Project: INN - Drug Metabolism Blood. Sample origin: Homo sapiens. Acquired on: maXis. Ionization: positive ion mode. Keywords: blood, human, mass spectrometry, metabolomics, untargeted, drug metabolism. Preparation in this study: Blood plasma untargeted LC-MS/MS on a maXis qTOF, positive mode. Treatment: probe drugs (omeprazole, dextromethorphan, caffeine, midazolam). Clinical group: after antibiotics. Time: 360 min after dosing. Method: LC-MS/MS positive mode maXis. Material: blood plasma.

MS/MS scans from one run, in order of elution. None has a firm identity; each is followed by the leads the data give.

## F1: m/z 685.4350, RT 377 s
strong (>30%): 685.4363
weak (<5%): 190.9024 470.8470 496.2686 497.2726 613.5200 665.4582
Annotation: The ion is C42H63NaO4P+. Another ion of the same compound would help confirm this.

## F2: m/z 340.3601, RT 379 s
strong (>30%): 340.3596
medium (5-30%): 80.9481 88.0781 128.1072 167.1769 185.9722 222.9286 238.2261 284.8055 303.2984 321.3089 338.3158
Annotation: Ion formula probably C22H46NO+. This scan alone may not settle the call.

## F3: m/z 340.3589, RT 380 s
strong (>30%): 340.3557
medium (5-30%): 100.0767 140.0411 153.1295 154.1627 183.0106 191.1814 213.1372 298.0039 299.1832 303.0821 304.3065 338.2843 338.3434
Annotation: Ion formula probably C22H46NO+. This scan alone may not settle the call.

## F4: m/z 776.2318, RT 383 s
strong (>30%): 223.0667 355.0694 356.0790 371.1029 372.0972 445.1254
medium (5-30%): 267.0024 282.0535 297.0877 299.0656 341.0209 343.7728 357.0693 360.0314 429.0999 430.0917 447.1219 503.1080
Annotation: Reads as siloxane background ion. This scan alone may not settle the call.

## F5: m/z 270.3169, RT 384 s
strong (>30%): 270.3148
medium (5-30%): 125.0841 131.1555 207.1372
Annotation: Ion formula probably C18H40N+. This scan alone may not settle the call.

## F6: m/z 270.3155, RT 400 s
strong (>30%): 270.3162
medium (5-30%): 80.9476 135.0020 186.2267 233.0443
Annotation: Ion formula probably C18H40N+.

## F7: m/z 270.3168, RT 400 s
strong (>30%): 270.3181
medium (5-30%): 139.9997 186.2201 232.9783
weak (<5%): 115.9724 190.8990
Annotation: Ion formula probably C18H40N+.

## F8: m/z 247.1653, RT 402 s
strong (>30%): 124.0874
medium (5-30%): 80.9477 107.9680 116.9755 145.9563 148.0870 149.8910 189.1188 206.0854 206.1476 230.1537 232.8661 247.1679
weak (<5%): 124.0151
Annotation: Ion formula probably C12H19N6+. This scan alone may not settle the call.
Fragment ions: 124.0874 = C6H10N3+; 148.0870 = C8H10N3+ loss of C4H9N3; 247.1679 = precursor

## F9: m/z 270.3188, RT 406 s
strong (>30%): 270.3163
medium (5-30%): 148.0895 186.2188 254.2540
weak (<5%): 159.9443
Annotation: The ion is C18H40N+. This scan alone may not settle the call.

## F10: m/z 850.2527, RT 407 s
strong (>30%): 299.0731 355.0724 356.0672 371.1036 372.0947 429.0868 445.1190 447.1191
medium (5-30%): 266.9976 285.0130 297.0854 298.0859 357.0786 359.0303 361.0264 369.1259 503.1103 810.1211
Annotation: Reads as siloxane background ion. This scan alone may not settle the call.

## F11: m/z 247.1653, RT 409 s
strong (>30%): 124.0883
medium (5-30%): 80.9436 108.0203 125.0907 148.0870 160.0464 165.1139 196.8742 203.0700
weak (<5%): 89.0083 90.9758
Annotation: Ion formula probably C12H19N6+. This scan alone may not settle the call.
Fragment ions: 124.0883 = C6H10N3+; 148.0870 = C8H10N3+ loss of C4H9N3; 165.1139 = C8H13N4+ loss of C4H6N2

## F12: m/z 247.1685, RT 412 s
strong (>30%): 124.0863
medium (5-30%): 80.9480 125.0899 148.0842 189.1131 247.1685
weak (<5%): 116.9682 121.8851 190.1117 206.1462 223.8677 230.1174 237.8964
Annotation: Ion formula probably C12H19N6+. This scan alone may not settle the call.
Fragment ions: 124.0863 = C6H10N3+; 189.1131 = C10H13N4+ loss of C2H6N2; 247.1685 = precursor

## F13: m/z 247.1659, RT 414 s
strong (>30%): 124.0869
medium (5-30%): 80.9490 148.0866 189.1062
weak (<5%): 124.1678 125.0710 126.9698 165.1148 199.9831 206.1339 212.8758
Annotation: Ion formula probably C12H19N6+.
Fragment ions: 124.0869 = C6H10N3+; 148.0866 = C8H10N3+ loss of C4H9N3; 165.1148 = C8H13N4+ loss of C4H6N2

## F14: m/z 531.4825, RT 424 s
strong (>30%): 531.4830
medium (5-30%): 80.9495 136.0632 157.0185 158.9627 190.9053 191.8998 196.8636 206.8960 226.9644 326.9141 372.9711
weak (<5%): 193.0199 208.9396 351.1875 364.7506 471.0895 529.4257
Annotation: The ion is C32H64N2NaO2+. Another ion of the same compound would help confirm this.

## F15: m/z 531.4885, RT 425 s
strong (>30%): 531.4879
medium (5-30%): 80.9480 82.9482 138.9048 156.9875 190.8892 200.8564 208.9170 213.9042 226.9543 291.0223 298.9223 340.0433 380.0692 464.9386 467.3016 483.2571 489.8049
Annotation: The ion is C32H64N2NaO2+. Another ion of the same compound would help confirm this.

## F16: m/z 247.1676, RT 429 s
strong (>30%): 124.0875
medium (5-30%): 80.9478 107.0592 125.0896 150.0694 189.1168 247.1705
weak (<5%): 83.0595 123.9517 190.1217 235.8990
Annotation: Ion formula probably C16H23O2+.

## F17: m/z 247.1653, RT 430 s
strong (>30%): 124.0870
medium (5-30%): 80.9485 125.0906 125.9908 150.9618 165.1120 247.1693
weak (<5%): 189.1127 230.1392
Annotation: Ion formula probably C12H19N6+.
Fragment ions: 124.0870 = C6H10N3+; 165.1120 = C8H13N4+ loss of C4H6N2; 189.1127 = C10H13N4+ loss of C2H6N2; 230.1392 = C12H16N5+ loss of NH3; 247.1693 = precursor

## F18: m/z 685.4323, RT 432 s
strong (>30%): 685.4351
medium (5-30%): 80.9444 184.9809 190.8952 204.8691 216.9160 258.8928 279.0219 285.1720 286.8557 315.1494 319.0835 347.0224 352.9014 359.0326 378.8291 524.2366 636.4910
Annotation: Reads as siloxane background ion. This scan alone may not settle the call.

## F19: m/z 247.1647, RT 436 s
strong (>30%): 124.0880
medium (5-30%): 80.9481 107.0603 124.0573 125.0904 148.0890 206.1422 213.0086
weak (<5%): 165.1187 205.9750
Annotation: Ion formula probably C12H19N6+. This scan alone may not settle the call.
Fragment ions: 107.0603 = C6H7N2+; 124.0880 = C6H10N3+; 206.1422 = C10H16N5+ loss of C2H3N

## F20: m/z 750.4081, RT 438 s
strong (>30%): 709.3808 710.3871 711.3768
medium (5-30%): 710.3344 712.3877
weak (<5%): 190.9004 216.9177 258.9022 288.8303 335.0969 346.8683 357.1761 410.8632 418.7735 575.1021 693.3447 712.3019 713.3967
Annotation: Formula candidates: C39H60NO13+ (score 0.20, explains 64%).

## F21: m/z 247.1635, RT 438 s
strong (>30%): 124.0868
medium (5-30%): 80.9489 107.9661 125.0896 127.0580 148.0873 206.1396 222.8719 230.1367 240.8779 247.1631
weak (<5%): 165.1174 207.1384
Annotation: The ion at 124.0868 would be the monomer if this is a proton-bound dimer. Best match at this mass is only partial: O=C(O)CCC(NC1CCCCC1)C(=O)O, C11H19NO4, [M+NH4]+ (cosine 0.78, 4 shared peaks). Formula candidates: C11H23N2O4+ (score 0.35, explains 46%).

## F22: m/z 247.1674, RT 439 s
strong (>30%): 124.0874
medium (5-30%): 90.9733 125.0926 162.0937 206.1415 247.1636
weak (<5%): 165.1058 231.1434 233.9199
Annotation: Ion formula probably C12H19N6+. This scan alone may not settle the call.
Fragment ions: 124.0874 = C6H10N3+; 206.1415 = C10H16N5+ loss of C2H3N

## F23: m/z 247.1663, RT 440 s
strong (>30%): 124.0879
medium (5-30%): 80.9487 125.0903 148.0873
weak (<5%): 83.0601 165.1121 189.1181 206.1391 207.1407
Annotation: Ion formula probably C12H19N6+. This scan alone may not settle the call.
Fragment ions: 124.0879 = C6H10N3+; 148.0873 = C8H10N3+ loss of C4H9N3

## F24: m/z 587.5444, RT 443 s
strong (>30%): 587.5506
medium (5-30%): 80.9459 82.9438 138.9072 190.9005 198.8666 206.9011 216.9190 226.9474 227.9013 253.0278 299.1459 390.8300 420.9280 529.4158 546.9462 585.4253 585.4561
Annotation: The ion is C36H72N2NaO2+. Another ion of the same compound would help confirm this.

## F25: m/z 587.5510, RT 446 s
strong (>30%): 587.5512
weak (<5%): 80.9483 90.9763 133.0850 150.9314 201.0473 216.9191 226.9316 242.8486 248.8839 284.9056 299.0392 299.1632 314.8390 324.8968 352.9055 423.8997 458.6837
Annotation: The ion is C36H72N2NaO2+. Another ion of the same compound would help confirm this.
